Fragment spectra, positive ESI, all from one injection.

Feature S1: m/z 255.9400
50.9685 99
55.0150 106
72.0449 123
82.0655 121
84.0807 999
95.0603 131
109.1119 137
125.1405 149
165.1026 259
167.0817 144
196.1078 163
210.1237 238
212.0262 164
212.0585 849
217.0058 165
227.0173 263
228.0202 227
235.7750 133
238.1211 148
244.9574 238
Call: Reads as inorganic or metal-containing ion. This scan alone may not settle the call. It comes off at 14 s.

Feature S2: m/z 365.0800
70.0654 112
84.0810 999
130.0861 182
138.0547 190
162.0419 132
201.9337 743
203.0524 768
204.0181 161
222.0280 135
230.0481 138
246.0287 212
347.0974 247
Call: By mass alone: 84.0810 C5H10N+, 70.0654 C4H8N+. No confident formula. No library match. It comes off at 18 s.

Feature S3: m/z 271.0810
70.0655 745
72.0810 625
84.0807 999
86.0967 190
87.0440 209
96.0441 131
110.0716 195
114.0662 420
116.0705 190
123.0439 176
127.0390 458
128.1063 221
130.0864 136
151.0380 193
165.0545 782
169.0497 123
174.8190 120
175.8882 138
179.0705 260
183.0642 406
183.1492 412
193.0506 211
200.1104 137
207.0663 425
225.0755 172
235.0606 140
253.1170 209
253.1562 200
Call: Mass differences fit 2 H2O to 235.0606, CH2O2 to 225.0755, CH2O2 + H2O to 207.0663. By mass alone: 127.0390 C6H7O3+, 116.0705 C5H10NO2+, 114.0662 C4H8N3O+, 87.0440 C4H7O2+, 84.0807 C5H10N+, 70.0655 C4H8N+. No confident formula. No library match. It comes off at 33 s.

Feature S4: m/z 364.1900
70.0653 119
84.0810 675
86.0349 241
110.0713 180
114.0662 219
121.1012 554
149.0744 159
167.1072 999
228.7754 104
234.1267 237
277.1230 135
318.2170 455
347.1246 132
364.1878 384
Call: By mass alone: 167.1072 C10H15O2+, 121.1012 C9H13+, 114.0662 C4H8N3O+, 110.0713 C5H8N3+, 84.0810 C5H10N+, 70.0653 C4H8N+. Tentative formulas, best first: C15H30N3O5S+ (80% of fragment height). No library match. It comes off at 36 s.

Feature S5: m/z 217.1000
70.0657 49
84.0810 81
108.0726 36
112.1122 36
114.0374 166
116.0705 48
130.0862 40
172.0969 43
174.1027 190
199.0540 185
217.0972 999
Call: By mass alone: 130.0862 C6H12NO2+, 116.0705 C5H10NO2+, 112.1122 C7H14N+, 84.0810 C5H10N+, 70.0657 C4H8N+. No confident formula. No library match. It comes off at 38 s.

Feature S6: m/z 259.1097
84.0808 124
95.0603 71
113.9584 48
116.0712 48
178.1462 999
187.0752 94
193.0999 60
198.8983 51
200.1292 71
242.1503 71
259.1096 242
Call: By mass alone: 95.0603 C5H7N2+, 84.0808 C5H10N+. Tentative formulas, best first: C11H19N2O3S+ (62% of fragment height). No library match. It comes off at 45 s.

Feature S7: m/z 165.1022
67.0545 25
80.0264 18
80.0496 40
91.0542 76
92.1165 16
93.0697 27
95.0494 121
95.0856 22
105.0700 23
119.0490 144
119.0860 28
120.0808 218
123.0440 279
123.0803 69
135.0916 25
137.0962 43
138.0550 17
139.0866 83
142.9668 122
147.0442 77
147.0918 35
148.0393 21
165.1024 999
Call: Mass differences fit H2O to 147.0918, CH3NO to 120.0808. Assigned ions: 120.0808 C8H10N+, 119.0490 C8H7O+, 95.0494 C6H7O+. Ion formula C9H13N2O+; adduct and structure open. It comes off at 48 s.
Possible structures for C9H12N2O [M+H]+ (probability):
NC(=O)C(N)Cc1ccccc1: 0.35
none of these: 0.65

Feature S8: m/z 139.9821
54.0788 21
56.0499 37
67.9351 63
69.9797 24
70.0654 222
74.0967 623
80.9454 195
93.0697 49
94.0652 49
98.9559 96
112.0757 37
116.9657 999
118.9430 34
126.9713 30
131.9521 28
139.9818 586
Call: Reads as inorganic or metal-containing ion. This scan alone may not settle the call. It comes off at 61 s.

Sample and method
Sample origin: Mus musculus
Mass spectrometer: Q Exactive
Preparation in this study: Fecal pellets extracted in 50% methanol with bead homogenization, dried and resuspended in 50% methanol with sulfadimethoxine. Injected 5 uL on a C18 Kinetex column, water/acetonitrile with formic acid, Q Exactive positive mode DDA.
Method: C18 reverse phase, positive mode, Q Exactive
Strain: C57BL/6N
Treatment: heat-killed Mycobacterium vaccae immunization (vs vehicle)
Time: day 48
Latitude and longitude as deposited: 40.10 N, 107.25 W
Social defeat: SD
Material: feces
Setting: chronic disruption of rhythms
Project: ONR Primary - Stool
